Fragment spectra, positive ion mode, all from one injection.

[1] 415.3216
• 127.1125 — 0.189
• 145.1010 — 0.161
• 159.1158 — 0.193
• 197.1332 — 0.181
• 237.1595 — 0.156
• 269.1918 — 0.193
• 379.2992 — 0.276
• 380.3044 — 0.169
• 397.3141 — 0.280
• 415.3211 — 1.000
Best ion formula, uncertain: C27H43O3+. RT = 275 s

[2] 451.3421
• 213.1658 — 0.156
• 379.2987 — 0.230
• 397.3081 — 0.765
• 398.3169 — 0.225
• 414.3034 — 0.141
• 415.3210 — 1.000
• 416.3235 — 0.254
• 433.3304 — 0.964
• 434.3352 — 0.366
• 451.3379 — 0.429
C27H47O5+; most likely C27H46O5 as [M+H]+. No structure assigned. Likely class: Steroids and steroid derivatives. This scan alone may not settle the call. RT = 275 s.
Peak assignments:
  379.2987 C27H39O+ (loss of H8O4)
  397.3081 C27H41O2+ (loss of 3 H2O)
  398.3169 C27H42O2+•
  415.3210 C27H43O3+ (loss of 2 H2O)
  433.3304 C27H45O4+ (loss of H2O)
  451.3379 C27H47O5+ (precursor)

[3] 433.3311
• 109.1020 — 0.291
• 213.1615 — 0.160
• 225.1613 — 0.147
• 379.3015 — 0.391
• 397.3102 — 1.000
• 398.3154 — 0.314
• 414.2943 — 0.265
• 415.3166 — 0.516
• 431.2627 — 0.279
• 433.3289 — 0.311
Ion formula C27H45O4+; adduct and structure open. RT = 275 s

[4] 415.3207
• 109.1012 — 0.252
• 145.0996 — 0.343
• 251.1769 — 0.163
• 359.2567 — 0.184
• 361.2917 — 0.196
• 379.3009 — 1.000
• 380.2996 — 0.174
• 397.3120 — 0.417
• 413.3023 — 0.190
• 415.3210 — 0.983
Ion formula C27H43O3+; adduct and structure open. RT = 276 s

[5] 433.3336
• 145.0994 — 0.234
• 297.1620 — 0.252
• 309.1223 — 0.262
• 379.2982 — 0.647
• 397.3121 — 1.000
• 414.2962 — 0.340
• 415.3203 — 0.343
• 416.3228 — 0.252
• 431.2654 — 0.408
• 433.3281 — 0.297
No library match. No confident formula. Mass differences fit 2 H2O to 397.3121. RT = 276 s

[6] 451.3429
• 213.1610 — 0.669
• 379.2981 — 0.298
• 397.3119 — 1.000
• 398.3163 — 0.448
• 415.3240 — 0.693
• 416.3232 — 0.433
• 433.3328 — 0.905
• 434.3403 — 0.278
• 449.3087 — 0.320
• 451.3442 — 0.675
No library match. No confident formula. Mass differences fit H2O to 433.3328, 3 H2O to 397.3119. RT = 276 s

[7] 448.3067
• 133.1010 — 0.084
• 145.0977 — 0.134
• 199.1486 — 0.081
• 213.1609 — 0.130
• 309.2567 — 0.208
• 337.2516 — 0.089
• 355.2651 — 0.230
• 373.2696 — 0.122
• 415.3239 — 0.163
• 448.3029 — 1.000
Ion formula C26H42NO5+; adduct and structure open. RT = 277 s

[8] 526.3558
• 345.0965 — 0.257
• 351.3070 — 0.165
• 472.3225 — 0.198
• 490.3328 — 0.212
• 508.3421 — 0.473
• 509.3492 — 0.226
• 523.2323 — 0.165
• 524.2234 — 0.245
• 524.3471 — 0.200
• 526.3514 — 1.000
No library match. No confident formula. Mass differences fit 2 H2O to 490.3328, 3 H2O to 472.3225. RT = 278 s

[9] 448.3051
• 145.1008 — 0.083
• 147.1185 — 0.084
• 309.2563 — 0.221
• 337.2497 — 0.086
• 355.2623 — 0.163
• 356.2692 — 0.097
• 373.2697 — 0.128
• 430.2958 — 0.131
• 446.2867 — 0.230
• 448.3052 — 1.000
Ion formula C26H42NO5+; adduct and structure open. RT = 279 s

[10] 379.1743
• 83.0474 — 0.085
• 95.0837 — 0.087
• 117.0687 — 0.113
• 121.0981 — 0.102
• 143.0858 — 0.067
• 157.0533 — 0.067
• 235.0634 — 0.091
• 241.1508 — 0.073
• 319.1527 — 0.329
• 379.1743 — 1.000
Ion formula C20H27O7+; adduct and structure open. This scan alone may not settle the call. RT = 279 s

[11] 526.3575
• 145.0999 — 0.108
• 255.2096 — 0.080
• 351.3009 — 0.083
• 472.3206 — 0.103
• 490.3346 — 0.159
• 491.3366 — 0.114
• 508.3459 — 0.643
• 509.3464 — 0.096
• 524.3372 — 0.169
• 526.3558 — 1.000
Best ion formula, uncertain: C29H52NO5S+. This scan alone may not settle the call. RT = 280 s.
Peak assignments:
  145.0999 C11H13+
  255.2096 C19H27+
  490.3346 C29H48NO3S+ (loss of 2 H2O)
  508.3459 C29H50NO4S+ (loss of H2O)
  526.3558 C29H52NO5S+ (precursor)

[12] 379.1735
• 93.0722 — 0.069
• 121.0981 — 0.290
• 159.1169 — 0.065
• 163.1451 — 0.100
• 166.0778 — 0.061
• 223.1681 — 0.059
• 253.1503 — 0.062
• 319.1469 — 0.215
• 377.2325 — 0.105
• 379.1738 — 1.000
Ion formula C18H28NaO7+; adduct and structure open. This scan alone may not settle the call. RT = 280 s

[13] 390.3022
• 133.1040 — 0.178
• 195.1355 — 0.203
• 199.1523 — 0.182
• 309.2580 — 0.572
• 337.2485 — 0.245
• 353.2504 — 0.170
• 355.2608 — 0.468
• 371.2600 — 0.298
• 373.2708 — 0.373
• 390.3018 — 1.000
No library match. No confident formula. RT = 281 s

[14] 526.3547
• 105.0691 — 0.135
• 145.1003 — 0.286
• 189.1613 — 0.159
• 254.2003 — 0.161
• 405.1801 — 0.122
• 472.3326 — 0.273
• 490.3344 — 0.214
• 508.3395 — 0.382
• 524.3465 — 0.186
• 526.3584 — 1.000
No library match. No confident formula. Fragments with one fitting formula: 145.1003 C11H13+, 105.0691 C8H9+. RT = 281 s

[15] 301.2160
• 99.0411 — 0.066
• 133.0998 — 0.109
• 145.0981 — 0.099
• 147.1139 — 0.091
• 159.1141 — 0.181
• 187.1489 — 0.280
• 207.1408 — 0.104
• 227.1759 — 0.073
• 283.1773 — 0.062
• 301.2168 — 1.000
Best ion formula, uncertain: C20H29O2+. RT = 282 s

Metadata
Species: Homo sapiens
MS platform: maXis
Study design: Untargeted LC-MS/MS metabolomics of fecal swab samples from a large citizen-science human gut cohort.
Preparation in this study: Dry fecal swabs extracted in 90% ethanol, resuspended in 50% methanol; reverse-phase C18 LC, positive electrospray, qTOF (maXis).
Material: feces
Extract: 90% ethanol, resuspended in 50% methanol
Dataset: AmericanGut3K dataset
Keywords: Fecal
